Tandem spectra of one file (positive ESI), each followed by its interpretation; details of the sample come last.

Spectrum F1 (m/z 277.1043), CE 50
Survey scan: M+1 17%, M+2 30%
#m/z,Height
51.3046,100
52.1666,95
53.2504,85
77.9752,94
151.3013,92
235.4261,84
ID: Tentative composition C10H22KO6+. This ion alone may not settle the call. Much of the strong signal is not assigned to this ion. tR 7.6 min.

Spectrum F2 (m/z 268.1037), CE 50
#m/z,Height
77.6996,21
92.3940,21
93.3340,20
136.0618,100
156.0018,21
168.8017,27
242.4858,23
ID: Likely formula C10H13N5O4 ([M+H]+, ion C10H14N5O4+). Much of the strong signal is not assigned to this ion. tR 7.6 min.

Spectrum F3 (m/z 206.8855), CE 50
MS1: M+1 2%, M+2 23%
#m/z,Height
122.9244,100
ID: Likely inorganic or metal-containing ion. tR 7.6 min.

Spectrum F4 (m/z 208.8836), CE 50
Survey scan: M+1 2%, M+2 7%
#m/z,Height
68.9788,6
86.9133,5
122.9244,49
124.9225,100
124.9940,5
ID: Likely inorganic or metal-containing ion. tR 7.7 min.

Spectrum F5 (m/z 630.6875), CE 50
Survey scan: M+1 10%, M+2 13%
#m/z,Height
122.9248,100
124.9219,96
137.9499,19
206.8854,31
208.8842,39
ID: Likely inorganic or metal-containing ion. tR 7.7 min.

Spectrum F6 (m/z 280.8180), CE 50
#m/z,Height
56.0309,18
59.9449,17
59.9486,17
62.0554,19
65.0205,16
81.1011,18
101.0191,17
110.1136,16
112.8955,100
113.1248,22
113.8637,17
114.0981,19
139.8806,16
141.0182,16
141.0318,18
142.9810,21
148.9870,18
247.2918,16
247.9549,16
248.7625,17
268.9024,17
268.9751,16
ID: Likely inorganic or metal-containing ion. This scan alone may not settle the call. tR 7.7 min.

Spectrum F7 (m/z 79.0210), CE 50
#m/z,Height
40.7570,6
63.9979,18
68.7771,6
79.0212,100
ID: Likely Dimethyl sulfoxide, C[S+](C)[O-] (C2H6OS, [M+H]+). This scan alone may not settle the call. tR 7.7 min.
Structure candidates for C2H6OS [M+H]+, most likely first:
0.84 Dimethyl sulfoxide, C[S+](C)[O-]
0.16 something else

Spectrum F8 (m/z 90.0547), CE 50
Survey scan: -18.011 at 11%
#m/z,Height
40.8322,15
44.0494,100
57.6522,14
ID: Likely formula C3H7NO2 ([M+H]+, ion C3H8NO2+). Likely class: Carboxylic acids and derivatives. This scan alone may not settle the call. tR 7.7 min.
Annotated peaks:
44.0494 = C2H6N+ loss of CH2O2
Structure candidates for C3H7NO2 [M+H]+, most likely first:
0.46 Alanine, CC(N)C(=O)O
0.12 Sarcosine, CNCC(=O)O
0.42 something else

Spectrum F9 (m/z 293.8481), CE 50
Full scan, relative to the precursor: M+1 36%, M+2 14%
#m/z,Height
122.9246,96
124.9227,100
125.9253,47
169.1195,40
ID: Likely inorganic or metal-containing ion. tR 7.7 min.

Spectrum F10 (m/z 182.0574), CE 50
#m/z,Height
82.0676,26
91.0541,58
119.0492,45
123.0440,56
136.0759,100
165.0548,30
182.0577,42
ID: The ion is C7H13KNO2+. This ion alone may not settle the call. The spectrum may be mixed. tR 7.7 min.

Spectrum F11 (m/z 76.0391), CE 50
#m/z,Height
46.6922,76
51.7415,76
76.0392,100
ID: Tentative composition C2H6NO2+. This scan alone may not settle the call. Much of the strong signal is not assigned to this ion. tR 7.7 min.

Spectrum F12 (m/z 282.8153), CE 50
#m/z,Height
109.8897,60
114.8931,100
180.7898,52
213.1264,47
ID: Likely inorganic or metal-containing ion. tR 7.7 min.

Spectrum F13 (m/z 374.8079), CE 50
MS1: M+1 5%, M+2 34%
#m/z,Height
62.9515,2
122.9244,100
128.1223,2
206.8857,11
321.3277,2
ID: Likely inorganic or metal-containing ion. tR 7.7 min.

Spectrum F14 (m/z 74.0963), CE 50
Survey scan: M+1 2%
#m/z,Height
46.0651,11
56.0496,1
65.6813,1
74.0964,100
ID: The ion is C4H12N+. Likely class: Organonitrogen compounds. tR 7.7 min.
Annotated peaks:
74.0964 = C4H12N+ (precursor)
46.0651 = C2H8N+ loss of C2H4

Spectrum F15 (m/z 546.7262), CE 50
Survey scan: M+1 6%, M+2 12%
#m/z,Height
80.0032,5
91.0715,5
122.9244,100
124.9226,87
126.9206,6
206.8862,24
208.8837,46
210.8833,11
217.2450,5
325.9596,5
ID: Likely inorganic or metal-containing ion. tR 7.7 min.

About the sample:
Source: Homo sapiens (uninfected)
Acquired on: Thermo Orbitrap Exploris 240
Material: red blood cells
Time: 12 h
Dose: 41 µM
Health: uninfected
Sample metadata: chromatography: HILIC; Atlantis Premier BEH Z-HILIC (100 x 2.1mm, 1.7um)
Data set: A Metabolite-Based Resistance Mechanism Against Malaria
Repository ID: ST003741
